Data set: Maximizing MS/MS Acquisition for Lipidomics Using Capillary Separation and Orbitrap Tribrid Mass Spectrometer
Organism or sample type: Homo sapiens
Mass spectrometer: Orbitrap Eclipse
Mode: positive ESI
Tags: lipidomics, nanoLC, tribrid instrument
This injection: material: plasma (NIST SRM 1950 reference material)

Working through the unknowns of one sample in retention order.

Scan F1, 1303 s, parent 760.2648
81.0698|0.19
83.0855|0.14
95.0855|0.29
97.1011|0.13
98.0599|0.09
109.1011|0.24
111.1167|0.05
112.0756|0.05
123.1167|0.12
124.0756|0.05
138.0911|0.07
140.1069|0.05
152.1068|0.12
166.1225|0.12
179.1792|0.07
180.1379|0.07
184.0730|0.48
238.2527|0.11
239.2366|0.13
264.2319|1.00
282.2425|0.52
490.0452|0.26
Fragments with one fitting formula: 166.1225 C10H16NO+, 152.1068 C9H14NO+, 138.0911 C8H12NO+, 124.0756 C7H10NO+, 123.1167 C9H15+, 111.1167 C8H15+, 109.1011 C8H13+, 98.0599 C5H8NO+, 97.1011 C7H13+, 95.0855 C7H11+, 83.0855 C6H11+, 81.0698 C6H9+. No formula scored well. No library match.

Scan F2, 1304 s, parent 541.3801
341.3240|0.08
373.1917|0.06 C22H30O3P+
429.2541|0.33 C26H38O3P+
485.3174|1.00 C30H46O3P+ loss of C4H8
541.3798|0.18 C34H54O3P+ precursor
Tentative composition C34H54O3P+.

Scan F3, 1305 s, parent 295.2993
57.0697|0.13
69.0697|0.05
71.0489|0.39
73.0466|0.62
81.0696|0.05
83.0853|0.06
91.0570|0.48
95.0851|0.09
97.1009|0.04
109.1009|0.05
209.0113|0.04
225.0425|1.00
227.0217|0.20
Ion C20H39O+, likely [M+H]+ of C20H38O; structure open. Much of the strong signal is not assigned to this ion.

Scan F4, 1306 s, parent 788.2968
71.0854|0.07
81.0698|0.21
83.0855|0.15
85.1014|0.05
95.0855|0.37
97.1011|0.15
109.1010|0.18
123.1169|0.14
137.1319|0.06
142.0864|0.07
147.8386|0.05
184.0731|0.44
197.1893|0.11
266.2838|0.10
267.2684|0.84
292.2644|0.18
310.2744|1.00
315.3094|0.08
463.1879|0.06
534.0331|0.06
Fragments with one fitting formula: 142.0864 C7H12NO2+, 137.1319 C10H17+, 123.1169 C9H15+, 109.1010 C8H13+, 97.1011 C7H13+, 95.0855 C7H11+, 83.0855 C6H11+, 81.0698 C6H9+, 71.0854 C5H11+. No formula scored well. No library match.

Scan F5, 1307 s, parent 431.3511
57.0699|0.09 C4H9+
71.0855|0.13 C5H11+
81.0698|0.07 C6H9+
85.1011|0.09 C6H13+
95.0854|0.08 C7H11+
151.0753|0.15 C9H11O2+
163.1118|0.10 C11H15O+
164.1152|0.10
165.0549|0.06 C9H9O3+
165.0911|0.52 C10H13O2+
166.0945|0.53
167.0703|1.00 C9H11O3+
167.0966|0.21
177.0910|0.09 C11H13O2+
179.0704|0.06 C10H11O3+
191.1067|0.07 C12H15O2+
193.0861|0.13 C11H13O3+
203.1068|0.07 C13H15O2+
205.1224|0.06 C13H17O2+
206.1259|0.07
207.1018|0.17 C12H15O3+
221.1175|0.08 C13H17O3+
Ion formula C28H47O3+; adduct and structure open. A better scan would help confirm this.
Ranked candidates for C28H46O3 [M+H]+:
CC(=CCC1=C(O)C(C)=C(C)C(=O)C1=O)CCCC(C)CCCC(C)CCCC(C)C, p=0.10
CC1=C(C)C2=C(CCC(C)(CCCC(C)CCCC(C)CCCC(C)C)O2)C(=O)C1=O, p=0.03
Cc1c(O)cc2c(c1C)OC(C)(CCCC(C)CCCC(C)CCCC(C)C)CC2=O, p=0.03
none of these, p=0.84

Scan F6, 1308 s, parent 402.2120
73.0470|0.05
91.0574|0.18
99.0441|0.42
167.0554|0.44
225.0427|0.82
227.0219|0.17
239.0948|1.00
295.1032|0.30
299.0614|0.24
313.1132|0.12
Likely siloxane background ion.

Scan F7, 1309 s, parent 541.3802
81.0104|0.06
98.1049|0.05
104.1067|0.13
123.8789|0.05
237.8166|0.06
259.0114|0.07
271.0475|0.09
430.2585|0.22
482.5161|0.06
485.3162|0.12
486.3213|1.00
Losses from the precursor: C4H8 to 485.3162. Fragments with one fitting formula: 104.1067 C5H14NO+. No formula scored well. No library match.

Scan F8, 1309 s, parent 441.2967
57.0695|0.04 C4H9+
67.0541|0.04 C5H7+
69.0698|0.05 C5H9+
71.0853|0.05 C5H11+
81.0696|0.04 C6H9+
83.0857|0.08 C6H11+
91.0532|0.04 C7H7+
95.0854|0.11 C7H11+
99.0438|0.85 C5H7O2+
108.0487|0.05
109.1004|0.06 C8H13+
159.0648|0.17 C7H11O4+
181.0855|0.04 C10H13O3+
199.0958|0.05 C10H15O4+
265.2528|0.07 C18H33O+
315.1564|0.12 C17H24NaO4+
341.3253|0.06
352.1143|0.09
441.2975|1.00 C26H42NaO4+ precursor
Tentative composition C26H42NaO4+. This spectrum alone may not be enough to confirm it.
Ranked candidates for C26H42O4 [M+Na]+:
Diisononyl phthalate, CC(C)CCCCCCOC(=O)c1ccccc1C(=O)OCCCCCCC(C)C, p=0.34
none of these, p=0.66
